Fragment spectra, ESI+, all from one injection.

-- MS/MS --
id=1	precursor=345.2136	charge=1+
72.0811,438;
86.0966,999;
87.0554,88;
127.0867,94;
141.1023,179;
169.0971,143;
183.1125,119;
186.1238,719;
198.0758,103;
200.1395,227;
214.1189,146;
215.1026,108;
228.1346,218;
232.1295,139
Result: Likely formula C15H28N4O5 ([M+H]+, ion C15H29N4O5+). This scan alone may not settle the call. tR 2.2 min.
Peaks:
m/z 72.0811 C4H10N+
m/z 86.0966 C5H12N+
m/z 87.0554 C3H7N2O+
m/z 127.0867 C6H11N2O+
m/z 141.1023 C7H13N2O+
m/z 169.0971 C8H13N2O2+
m/z 183.1125 C9H15N2O2+
m/z 186.1238 C8H16N3O2+
m/z 198.0758 C9H12NO4+
m/z 200.1395 C9H18N3O2+
m/z 214.1189 C9H16N3O3+
m/z 215.1026 C9H15N2O4+
m/z 228.1346 C10H18N3O3+
m/z 232.1295 C9H18N3O4+
Candidates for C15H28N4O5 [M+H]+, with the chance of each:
Val-Asn-Ile, CCC(C)C(NC(=O)C(CC(N)=O)NC(=O)C(N)C(C)C)C(=O)O: 14%
Val-Asn-Leu, CC(C)CC(NC(=O)C(CC(N)=O)NC(=O)C(N)C(C)C)C(=O)O: 12%
none of these: 74%

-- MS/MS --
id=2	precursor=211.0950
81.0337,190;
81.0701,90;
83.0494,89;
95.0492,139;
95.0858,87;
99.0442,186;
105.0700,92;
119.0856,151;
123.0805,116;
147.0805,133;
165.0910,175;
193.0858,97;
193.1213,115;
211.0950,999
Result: Low-mass fragments fit 165.0910 C10H13O2+, 123.0805 C8H11O+, 119.0856 C9H11+, 105.0700 C8H9+, 99.0442 C5H7O2+, 95.0858 C7H11+, 95.0492 C6H7O+, 83.0494 C5H7O+, 81.0701 C6H9+, 81.0337 C5H5O+. tR 2.2 min.

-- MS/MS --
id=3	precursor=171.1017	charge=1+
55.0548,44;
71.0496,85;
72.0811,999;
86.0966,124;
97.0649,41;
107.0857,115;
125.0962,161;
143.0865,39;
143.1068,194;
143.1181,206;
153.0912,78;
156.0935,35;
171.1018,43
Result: Precursor loses CO to 143.1068, CH2O2 to 125.0962, CH2O2 + H2O to 107.0857. Low-mass fragments fit 153.0912 C9H13O2+, 143.1068 C8H15O2+, 125.0962 C8H13O+, 107.0857 C8H11+, 71.0496 C4H7O+. tR 2.2 min.

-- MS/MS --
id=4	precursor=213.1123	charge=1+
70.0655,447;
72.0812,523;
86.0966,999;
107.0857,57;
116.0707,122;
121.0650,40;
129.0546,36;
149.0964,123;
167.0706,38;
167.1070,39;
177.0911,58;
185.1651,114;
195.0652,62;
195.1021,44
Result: Precursor loses CH2O2 + H2O to 149.0964. Low-mass fragments fit 149.0964 C10H13O+, 107.0857 C8H11+, 72.0812 C4H10N+, 70.0655 C4H8N+. Commonly read as 70.0655 (proline immonium), though other structures fit. tR 2.2 min.

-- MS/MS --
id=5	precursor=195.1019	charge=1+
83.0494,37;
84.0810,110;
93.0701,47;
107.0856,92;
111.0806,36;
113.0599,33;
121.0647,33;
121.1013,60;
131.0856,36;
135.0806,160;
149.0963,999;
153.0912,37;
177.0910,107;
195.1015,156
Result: Precursor loses H2O to 177.0910, CH2O2 to 149.0963, C2H4O2 to 135.0806. Low-mass fragments fit 149.0963 C10H13O+, 135.0806 C9H11O+, 107.0856 C8H11+, 84.0810 C5H10N+. tR 2.2 min.

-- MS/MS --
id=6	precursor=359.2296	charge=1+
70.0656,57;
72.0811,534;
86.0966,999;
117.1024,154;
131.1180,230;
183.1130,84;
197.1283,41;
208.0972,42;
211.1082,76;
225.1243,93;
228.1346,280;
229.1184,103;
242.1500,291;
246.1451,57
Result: [M+H]+ of C16H30N4O5; a weak lead is Leu-Gln-Val, CC(C)CC(N)C(=O)NC(CCC(N)=O)C(=O)NC(C(=O)O)C(C)C or something close to it. tR 2.3 min.
Peaks:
m/z 70.0656 C4H8N+
m/z 72.0811 C4H10N+
m/z 86.0966 C5H12N+
m/z 117.1024 C5H13N2O+
m/z 131.1180 C6H15N2O+
m/z 183.1130 C9H15N2O2+
m/z 197.1283 C10H17N2O2+
m/z 211.1082 C10H15N2O3+
m/z 225.1243 C11H17N2O3+
m/z 228.1346 C10H18N3O3+
m/z 229.1184 C10H17N2O4+
m/z 242.1500 C11H20N3O3+
m/z 246.1451 C10H20N3O4+
Candidates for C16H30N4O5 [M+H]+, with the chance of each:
Leu-Gln-Val, CC(C)CC(N)C(=O)NC(CCC(N)=O)C(=O)NC(C(=O)O)C(C)C: 7%
Val-Gln-Ile, CCC(C)C(NC(=O)C(CCC(N)=O)NC(=O)C(N)C(C)C)C(=O)O: 5%
Val-Gln-Leu, CC(C)CC(NC(=O)C(CCC(N)=O)NC(=O)C(N)C(C)C)C(=O)O: 4%
none of these: 84%

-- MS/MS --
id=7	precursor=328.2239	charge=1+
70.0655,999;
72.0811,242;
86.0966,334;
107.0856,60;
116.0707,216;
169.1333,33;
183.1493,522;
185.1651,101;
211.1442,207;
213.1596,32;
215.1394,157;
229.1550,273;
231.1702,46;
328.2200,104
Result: [M+H]+ of C16H29N3O4; a weak lead is CCC(C)C(NC(=O)C1CCCN1C(=O)C(N)C(C)C)C(=O)O or something close to it. tR 2.3 min.
Peaks:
m/z 70.0655 C4H8N+
m/z 72.0811 C4H10N+
m/z 86.0966 C5H12N+
m/z 107.0856 C8H11+
m/z 116.0707 C5H10NO2+
m/z 183.1493 C10H19N2O+
m/z 185.1651 C10H21N2O+
m/z 211.1442 C11H19N2O2+
m/z 215.1394 C10H19N2O3+
m/z 229.1550 C11H21N2O3+ (C5H9NO lost)
m/z 231.1702 C11H23N2O3+ (C5H7NO lost)
m/z 328.2200 precursor
Candidates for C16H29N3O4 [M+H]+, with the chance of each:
Ile-Pro-Val, CCC(C)C(N)C(=O)N1CCCC1C(=O)NC(C(=O)O)C(C)C: 28%
Leu-Pro-Val, CC(C)CC(N)C(=O)N1CCCC1C(=O)NC(C(=O)O)C(C)C: 10%
CCC(C)C(NC(=O)C1CCCN1C(=O)C(N)C(C)C)C(=O)O: 3%
none of these: 59%

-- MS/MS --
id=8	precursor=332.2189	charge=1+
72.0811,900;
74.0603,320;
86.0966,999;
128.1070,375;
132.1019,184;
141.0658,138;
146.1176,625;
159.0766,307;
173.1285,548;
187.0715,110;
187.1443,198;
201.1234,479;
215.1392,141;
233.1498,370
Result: Likely formula C15H29N3O5 ([M+H]+, ion C15H30N3O5+). tR 2.3 min.
Peaks:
m/z 72.0811 C4H10N+
m/z 74.0603 C3H8NO+
m/z 86.0966 C5H12N+
m/z 128.1070 C7H14NO+
m/z 132.1019 C6H14NO2+
m/z 141.0658 C6H9N2O2+
m/z 146.1176 C7H16NO2+
m/z 159.0766 C6H11N2O3+
m/z 173.1285 C8H17N2O2+
m/z 187.0715 C7H11N2O4+
m/z 187.1443 C9H19N2O2+
m/z 201.1234 C9H17N2O3+
m/z 215.1392 C10H19N2O3+
m/z 233.1498 C10H21N2O4+ (C5H9NO lost)
Candidates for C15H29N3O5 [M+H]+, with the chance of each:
Leu-Thr-Val, CC(C)CC(N)C(=O)NC(C(=O)NC(C(=O)O)C(C)C)C(C)O: 7%
Val-Thr-Leu, CC(C)CC(NC(=O)C(NC(=O)C(N)C(C)C)C(C)O)C(=O)O: 7%
none of these: 86%

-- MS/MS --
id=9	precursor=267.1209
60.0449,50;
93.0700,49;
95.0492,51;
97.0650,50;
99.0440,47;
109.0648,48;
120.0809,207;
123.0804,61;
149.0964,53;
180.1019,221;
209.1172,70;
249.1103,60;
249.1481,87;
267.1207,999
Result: Precursor loses H2O to 249.1103. Low-mass fragments fit 123.0804 C8H11O+, 120.0809 C8H10N+, 109.0648 C7H9O+, 99.0440 C5H7O2+, 97.0650 C6H9O+, 95.0492 C6H7O+, 93.0700 C7H9+, 60.0449 C2H6NO+. Commonly read as 120.0809 (phenylalanine immonium), though other structures fit. tR 2.4 min.

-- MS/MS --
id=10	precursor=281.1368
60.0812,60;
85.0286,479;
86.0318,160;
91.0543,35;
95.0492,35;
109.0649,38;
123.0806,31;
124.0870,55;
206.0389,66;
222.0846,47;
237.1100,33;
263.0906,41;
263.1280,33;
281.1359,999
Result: Likely formula C13H22O5 ([M+Na]+, ion C13H22NaO5+). This scan alone may not settle the call. tR 2.4 min.
Peaks:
m/z 85.0286 C4H5O2+
m/z 91.0543 C7H7+
m/z 95.0492 C6H7O+
m/z 109.0649 C7H9O+
m/z 123.0806 C8H11O+
m/z 237.1100 C11H18NaO4+ (C2H4O lost)
m/z 281.1359 precursor

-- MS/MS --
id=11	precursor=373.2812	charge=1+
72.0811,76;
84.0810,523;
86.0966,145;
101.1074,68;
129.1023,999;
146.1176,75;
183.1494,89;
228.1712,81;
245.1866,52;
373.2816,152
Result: [M+H]+ of C18H36N4O4; a weak lead is Lys-Ile-Leu, CCC(C)C(NC(=O)C(N)CCCCN)C(=O)NC(CC(C)C)C(=O)O or something close to it. Likely class: Polypeptides. tR 2.4 min.
Peaks:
m/z 72.0811 C4H10N+
m/z 84.0810 C5H10N+
m/z 86.0966 C5H12N+
m/z 101.1074 C5H13N2+
m/z 129.1023 C6H13N2O+
m/z 146.1176 C7H16NO2+
m/z 183.1494 C10H19N2O+
m/z 228.1712 C11H22N3O2+
m/z 245.1866 C12H25N2O3+
m/z 373.2816 precursor

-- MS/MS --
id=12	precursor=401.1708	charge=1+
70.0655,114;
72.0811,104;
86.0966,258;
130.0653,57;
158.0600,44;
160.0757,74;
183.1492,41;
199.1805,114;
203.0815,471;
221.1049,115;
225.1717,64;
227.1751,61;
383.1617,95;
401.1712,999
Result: Likely formula C21H24N2O6 ([M+H]+, ion C21H25N2O6+). tR 2.4 min.
Peaks:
m/z 70.0655 C4H8N+
m/z 72.0811 C4H10N+
m/z 86.0966 C5H12N+
m/z 130.0653 C9H8N+
m/z 158.0600 C10H8NO+
m/z 160.0757 C10H10NO+
m/z 183.1492 C10H19N2O+
m/z 203.0815 C11H11N2O2+
m/z 221.1049 C12H15NO3+•
m/z 401.1712 precursor

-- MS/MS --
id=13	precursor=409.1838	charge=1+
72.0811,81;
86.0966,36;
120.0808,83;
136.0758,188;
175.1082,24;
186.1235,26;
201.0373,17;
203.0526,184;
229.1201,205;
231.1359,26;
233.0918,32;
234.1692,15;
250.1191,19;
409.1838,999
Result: Precursor loses C6H12O6 to 229.1201. Low-mass fragments fit 136.0758 C8H10NO+, 120.0808 C8H10N+, 86.0966 C5H12N+, 72.0811 C4H10N+. Commonly read as 136.0758 (tyrosine immonium), 120.0808 (phenylalanine immonium), 86.0966 (leucine or isoleucine immonium), though other structures fit. tR 2.4 min.

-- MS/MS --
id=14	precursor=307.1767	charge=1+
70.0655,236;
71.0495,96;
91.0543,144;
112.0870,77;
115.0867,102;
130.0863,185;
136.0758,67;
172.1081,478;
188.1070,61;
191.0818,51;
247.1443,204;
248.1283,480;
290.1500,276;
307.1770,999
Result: Tentatively COC(=O)C(CCCN=C(N)N)NC(=O)Cc1ccccc1 (C15H22N4O3, [M+H]+). Likely class: Carboxylic acids and derivatives. tR 2.5 min.
Peaks:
m/z 70.0655 C4H8N+
m/z 71.0495 C4H7O+
m/z 91.0543 C7H7+
m/z 112.0870 C5H10N3+
m/z 115.0867 C5H11N2O+
m/z 130.0863 C6H12NO2+
m/z 136.0758 C8H10NO+
m/z 172.1081 C7H14N3O2+
m/z 188.1070 C12H14NO+
m/z 191.0818 C10H11N2O2+
m/z 247.1443 C14H19N2O2+ (CH4N2O lost)
m/z 248.1283 C14H18NO3+ (CH5N3 lost)
m/z 290.1500 C15H20N3O3+ (NH3 lost)
m/z 307.1770 precursor
Candidates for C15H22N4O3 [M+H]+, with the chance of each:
COC(=O)C(CCCN=C(N)N)NC(=O)Cc1ccccc1: 59%
none of these: 41%

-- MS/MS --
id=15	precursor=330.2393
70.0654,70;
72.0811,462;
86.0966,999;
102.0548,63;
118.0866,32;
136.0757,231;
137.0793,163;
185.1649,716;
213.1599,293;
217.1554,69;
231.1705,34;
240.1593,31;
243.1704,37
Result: Likely formula C16H31N3O4 ([M+H]+, ion C16H32N3O4+). tR 2.5 min.
Peaks:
m/z 70.0654 C4H8N+
m/z 72.0811 C4H10N+
m/z 86.0966 C5H12N+
m/z 102.0548 C4H8NO2+
m/z 136.0757 C8H10NO+
m/z 185.1649 C10H21N2O+
m/z 213.1599 C11H21N2O2+
m/z 217.1554 C10H21N2O3+
Candidates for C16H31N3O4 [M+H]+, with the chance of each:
Leu-Val-Val, CC(C)CC(N)C(=O)NC(C(=O)NC(C(=O)O)C(C)C)C(C)C: 11%
Ile-Val-Val, CCC(C)C(N)C(=O)NC(C(=O)NC(C(=O)O)C(C)C)C(C)C: 5%
Val-Ile-Val, CCC(C)C(NC(=O)C(N)C(C)C)C(=O)NC(C(=O)O)C(C)C: 5%
Val-Leu-Val, CC(C)CC(NC(=O)C(N)C(C)C)C(=O)NC(C(=O)O)C(C)C: 3%
none of these: 76%

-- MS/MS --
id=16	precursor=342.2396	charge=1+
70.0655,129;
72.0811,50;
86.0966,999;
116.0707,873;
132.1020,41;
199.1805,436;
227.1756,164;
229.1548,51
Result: [M+H]+ of C17H31N3O4; a weak lead is Ile-Ile-Pro, CCC(C)C(N)C(=O)NC(C(=O)N1CCCC1C(=O)O)C(C)CC or something close to it. Likely class: Carboxylic acids and derivatives. tR 2.5 min.
Peaks:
m/z 70.0655 C4H8N+
m/z 72.0811 C4H10N+
m/z 86.0966 C5H12N+
m/z 116.0707 C5H10NO2+
m/z 132.1020 C6H14NO2+
m/z 199.1805 C11H23N2O+
m/z 227.1756 C12H23N2O2+
m/z 229.1548 C11H21N2O3+
Candidates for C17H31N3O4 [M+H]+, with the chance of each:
Ile-Ile-Pro, CCC(C)C(N)C(=O)NC(C(=O)N1CCCC1C(=O)O)C(C)CC: 25%
Ile-Leu-Pro, CCC(C)C(N)C(=O)NC(CC(C)C)C(=O)N1CCCC1C(=O)O: 8%
Leu-Ile-Pro, CCC(C)C(NC(=O)C(N)CC(C)C)C(=O)N1CCCC1C(=O)O: 5%
Leu-Leu-Pro, CC(C)CC(N)C(=O)NC(CC(C)C)C(=O)N1CCCC1C(=O)O: 5%
none of these: 57%

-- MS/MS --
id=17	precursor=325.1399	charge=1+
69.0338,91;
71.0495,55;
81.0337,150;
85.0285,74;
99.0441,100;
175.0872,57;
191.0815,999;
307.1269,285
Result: Likely Quinoxalinedione + 2Methyl +, Cc1cc2[nH]c(=O)c(=O)n(CC(O)C(O)C(O)CO)c2cc1C (C15H20N2O6, [M+H]+). Likely class: Diazanaphthalenes. tR 2.5 min.
Peaks:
m/z 69.0338 C4H5O+
m/z 71.0495 C4H7O+
m/z 81.0337 C5H5O+
m/z 85.0285 C4H5O2+
m/z 99.0441 C5H7O2+
m/z 175.0872 C10H11N2O+
m/z 191.0815 C10H11N2O2+ (piece *n1c(=O)c(=O)[nH]c2cc(C)c(C)cc21)
Candidates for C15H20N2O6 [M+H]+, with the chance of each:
Quinoxalinedione + 2Methyl +, Cc1cc2[nH]c(=O)c(=O)n(CC(O)C(O)C(O)CO)c2cc1C: 83%
none of these: 17%

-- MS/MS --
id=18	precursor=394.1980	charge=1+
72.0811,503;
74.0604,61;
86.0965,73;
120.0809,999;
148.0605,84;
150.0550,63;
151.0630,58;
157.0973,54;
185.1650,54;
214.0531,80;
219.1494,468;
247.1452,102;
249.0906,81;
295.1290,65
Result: Likely formula C19H27N3O6 ([M+H]+, ion C19H28N3O6+). tR 2.5 min.
Peaks:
m/z 72.0811 C4H10N+
m/z 74.0604 C3H8NO+
m/z 86.0965 C5H12N+
m/z 120.0809 C8H10N+
m/z 148.0605 C5H10NO4+
m/z 150.0550 C8H8NO2+
m/z 157.0973 C7H13N2O2+
m/z 185.1650 C10H21N2O+
m/z 219.1494 C13H19N2O+
m/z 247.1452 C14H19N2O2+
m/z 249.0906 C17H13O2+
m/z 295.1290 C14H19N2O5+ (C5H9NO lost)
Candidates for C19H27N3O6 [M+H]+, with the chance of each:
Phe-Val-Glu, CC(C)C(NC(=O)C(N)Cc1ccccc1)C(=O)NC(CCC(=O)O)C(=O)O: 23%
Val-Phe-Glu, CC(C)C(N)C(=O)NC(Cc1ccccc1)C(=O)NC(CCC(=O)O)C(=O)O: 5%
none of these: 72%

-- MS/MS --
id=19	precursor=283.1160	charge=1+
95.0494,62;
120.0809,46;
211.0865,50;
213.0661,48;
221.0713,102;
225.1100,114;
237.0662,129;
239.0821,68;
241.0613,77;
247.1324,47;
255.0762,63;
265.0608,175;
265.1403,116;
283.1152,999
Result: Low-mass fragments fit 120.0809 C8H10N+, 95.0494 C6H7O+. Commonly read as 120.0809 (phenylalanine immonium), though other structures fit. tR 2.5 min.

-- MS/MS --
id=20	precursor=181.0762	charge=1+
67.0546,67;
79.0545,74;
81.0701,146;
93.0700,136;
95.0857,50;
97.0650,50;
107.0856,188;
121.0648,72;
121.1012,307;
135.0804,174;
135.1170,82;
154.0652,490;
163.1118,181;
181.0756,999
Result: Likely formula C12H8N2 ([M+H]+, ion C12H9N2+). tR 2.6 min.

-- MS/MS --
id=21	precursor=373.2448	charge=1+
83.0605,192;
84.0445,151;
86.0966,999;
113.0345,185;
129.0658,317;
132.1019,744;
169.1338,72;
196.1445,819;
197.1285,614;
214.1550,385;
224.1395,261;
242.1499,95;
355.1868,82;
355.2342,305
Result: [M+H]+ of C17H32N4O5; a weak lead is Gln-Leu-Ile, CCC(C)C(NC(=O)C(CC(C)C)NC(=O)C(N)CCC(N)=O)C(=O)O or something close to it. tR 2.6 min.
Peaks:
m/z 83.0605 C4H7N2+
m/z 84.0445 C4H6NO+
m/z 86.0966 C5H12N+
m/z 113.0345 C4H5N2O2+
m/z 129.0658 C5H9N2O2+
m/z 132.1019 C6H14NO2+
m/z 169.1338 C9H17N2O+
m/z 196.1445 C10H18N3O+
m/z 197.1285 C10H17N2O2+
m/z 214.1550 C10H20N3O2+
m/z 224.1395 C11H18N3O2+
m/z 242.1499 C11H20N3O3+
m/z 355.2342 C17H31N4O4+ (H2O lost)
Candidates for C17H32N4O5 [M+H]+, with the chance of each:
Gln-Ile-Leu, CCC(C)C(NC(=O)C(N)CCC(N)=O)C(=O)NC(CC(C)C)C(=O)O: 8%
Gln-Leu-Ile, CCC(C)C(NC(=O)C(CC(C)C)NC(=O)C(N)CCC(N)=O)C(=O)O: 5%
Gln-Leu-Leu, CC(C)CC(NC(=O)C(CC(C)C)NC(=O)C(N)CCC(N)=O)C(=O)O: 5%
none of these: 82%

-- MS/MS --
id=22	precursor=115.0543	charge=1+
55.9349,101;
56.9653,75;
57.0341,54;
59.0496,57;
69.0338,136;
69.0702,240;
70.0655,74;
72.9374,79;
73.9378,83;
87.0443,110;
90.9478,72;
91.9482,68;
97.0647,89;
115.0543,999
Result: Not annotated. tR 2.6 min.

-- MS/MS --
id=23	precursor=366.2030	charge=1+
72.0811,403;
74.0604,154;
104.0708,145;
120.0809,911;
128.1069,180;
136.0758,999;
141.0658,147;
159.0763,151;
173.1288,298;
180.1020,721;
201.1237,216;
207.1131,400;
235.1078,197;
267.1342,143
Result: Best ion formula, uncertain: C18H28N3O5+. tR 2.6 min.
Peaks:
m/z 72.0811 C4H10N+
m/z 74.0604 C3H8NO+
m/z 104.0708 C4H10NO2+
m/z 120.0809 C8H10N+
m/z 128.1069 C7H14NO+
m/z 136.0758 C8H10NO+
m/z 141.0658 C6H9N2O2+
m/z 159.0763 C6H11N2O3+
m/z 173.1288 C8H17N2O2+
m/z 180.1020 C10H14NO2+
m/z 201.1237 C9H17N2O3+
m/z 207.1131 C11H15N2O2+
m/z 235.1078 C12H15N2O3+
m/z 267.1342 C13H19N2O4+ (C5H9NO lost)
Candidates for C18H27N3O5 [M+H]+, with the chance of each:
Tyr-Ala-Leu, CC(C)CC(NC(=O)C(C)NC(=O)C(N)Cc1ccc(O)cc1)C(=O)O: 22%
Ala-Tyr-Leu, CC(C)CC(NC(=O)C(Cc1ccc(O)cc1)NC(=O)C(C)N)C(=O)O: 6%
Ala-Tyr-Ile, CCC(C)C(NC(=O)C(Cc1ccc(O)cc1)NC(=O)C(C)N)C(=O)O: 4%
Tyr-Ala-Ile, CCC(C)C(NC(=O)C(C)NC(=O)C(N)Cc1ccc(O)cc1)C(=O)O: 3%
none of these: 65%

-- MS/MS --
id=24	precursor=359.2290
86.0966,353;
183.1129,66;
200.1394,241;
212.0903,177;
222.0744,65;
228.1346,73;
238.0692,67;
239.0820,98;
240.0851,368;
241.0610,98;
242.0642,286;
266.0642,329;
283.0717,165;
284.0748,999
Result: Ion formula C16H31N4O5+; adduct and structure open. This scan alone may not settle the call. Some main peaks are unassigned, so the spectrum may be mixed. tR 2.6 min.

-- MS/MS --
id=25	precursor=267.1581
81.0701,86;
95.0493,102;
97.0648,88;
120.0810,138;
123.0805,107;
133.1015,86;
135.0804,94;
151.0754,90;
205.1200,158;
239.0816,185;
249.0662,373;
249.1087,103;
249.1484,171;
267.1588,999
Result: Precursor loses H2O to 249.1484. Low-mass fragments fit 151.0754 C9H11O2+, 135.0804 C9H11O+, 123.0805 C8H11O+, 120.0810 C8H10N+, 97.0648 C6H9O+, 95.0493 C6H7O+, 81.0701 C6H9+. Commonly read as 120.0810 (phenylalanine immonium), though other structures fit. tR 2.7 min.

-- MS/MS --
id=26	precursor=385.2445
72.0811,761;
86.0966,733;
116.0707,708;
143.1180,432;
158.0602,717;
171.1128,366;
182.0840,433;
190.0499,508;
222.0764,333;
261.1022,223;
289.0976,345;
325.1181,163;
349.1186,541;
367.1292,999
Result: Likely formula C18H32N4O5 ([M+H]+, ion C18H33N4O5+). This scan alone may not settle the call. tR 2.7 min.
Peaks:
m/z 72.0811 C4H10N+
m/z 86.0966 C5H12N+
m/z 116.0707 C5H10NO2+
m/z 143.1180 C7H15N2O+
m/z 158.0602 C10H8NO+
m/z 171.1128 C8H15N2O2+
m/z 182.0840 C12H10N2+•
m/z 190.0499 C10H8NO3+

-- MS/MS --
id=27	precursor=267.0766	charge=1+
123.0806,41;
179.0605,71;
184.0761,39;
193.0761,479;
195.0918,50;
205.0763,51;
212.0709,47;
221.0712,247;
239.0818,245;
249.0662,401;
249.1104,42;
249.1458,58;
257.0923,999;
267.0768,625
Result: Ion formula C15H11N2O3+; adduct and structure open. tR 2.7 min.
Peaks:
m/z 179.0605 C12H7N2+ (C3H4O3 lost)
m/z 193.0761 C13H9N2+ (C2H2O3 lost)
m/z 195.0918 C13H11N2+ (C2O3 lost)
m/z 205.0763 C14H9N2+ (CH2O3 lost)
m/z 212.0709 C13H10NO2+ (C2HNO lost)
m/z 221.0712 C14H9N2O+ (CH2O2 lost)
m/z 239.0818 C14H11N2O2+ (CO lost)
m/z 249.0662 C15H9N2O2+ (H2O lost)
m/z 267.0768 precursor

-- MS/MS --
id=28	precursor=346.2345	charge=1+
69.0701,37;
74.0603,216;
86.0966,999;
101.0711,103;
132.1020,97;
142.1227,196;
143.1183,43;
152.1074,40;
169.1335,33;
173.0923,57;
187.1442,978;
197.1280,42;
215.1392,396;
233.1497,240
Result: [M+H]+ of C16H31N3O5; a weak lead is Thr-Leu-Ile, CCC(C)C(NC(=O)C(CC(C)C)NC(=O)C(N)C(C)O)C(=O)O or something close to it. Likely class: Polypeptides. tR 2.8 min.
Peaks:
m/z 74.0603 C3H8NO+
m/z 86.0966 C5H12N+
m/z 101.0711 C4H9N2O+
m/z 132.1020 C6H14NO2+
m/z 142.1227 C8H16NO+
m/z 143.1183 C7H15N2O+
m/z 152.1074 C9H14NO+
m/z 173.0923 C7H13N2O3+
m/z 187.1442 C9H19N2O2+
m/z 197.1280 C10H17N2O2+
m/z 215.1392 C10H19N2O3+
m/z 233.1497 C10H21N2O4+
Candidates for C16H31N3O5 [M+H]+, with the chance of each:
Thr-Ile-Ile, CCC(C)C(NC(=O)C(NC(=O)C(N)C(C)O)C(C)CC)C(=O)O: 13%
Thr-Ile-Leu, CCC(C)C(NC(=O)C(N)C(C)O)C(=O)NC(CC(C)C)C(=O)O: 7%
Thr-Leu-Ile, CCC(C)C(NC(=O)C(CC(C)C)NC(=O)C(N)C(C)O)C(=O)O: 5%
none of these: 75%

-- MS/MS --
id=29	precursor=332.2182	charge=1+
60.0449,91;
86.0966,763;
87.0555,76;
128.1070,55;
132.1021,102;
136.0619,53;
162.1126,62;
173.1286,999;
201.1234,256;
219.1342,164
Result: [M+H]+ of C15H29N3O5; a weak lead is Ser-Ile-Leu, CCC(C)C(NC(=O)C(N)CO)C(=O)NC(CC(C)C)C(=O)O or something close to it. Likely class: Carboxylic acids and derivatives. tR 2.8 min.
Peaks:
m/z 60.0449 C2H6NO+
m/z 86.0966 C5H12N+
m/z 87.0555 C3H7N2O+
m/z 128.1070 C7H14NO+
m/z 132.1021 C6H14NO2+
m/z 162.1126 C7H16NO3+
m/z 173.1286 C8H17N2O2+
m/z 201.1234 C9H17N2O3+
m/z 219.1342 C9H19N2O4+
Candidates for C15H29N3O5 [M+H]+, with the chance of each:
Ser-Ile-Ile, CCC(C)C(NC(=O)C(NC(=O)C(N)CO)C(C)CC)C(=O)O: 16%
Ser-Ile-Leu, CCC(C)C(NC(=O)C(N)CO)C(=O)NC(CC(C)C)C(=O)O: 10%
Ser-Leu-Leu, CC(C)CC(NC(=O)C(CC(C)C)NC(=O)C(N)CO)C(=O)O: 4%
Ser-Leu-Ile, CCC(C)C(NC(=O)C(CC(C)C)NC(=O)C(N)CO)C(=O)O: 4%
none of these: 66%

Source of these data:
Source given for the study: environmental samples
Instrument: Q Exactive
Method: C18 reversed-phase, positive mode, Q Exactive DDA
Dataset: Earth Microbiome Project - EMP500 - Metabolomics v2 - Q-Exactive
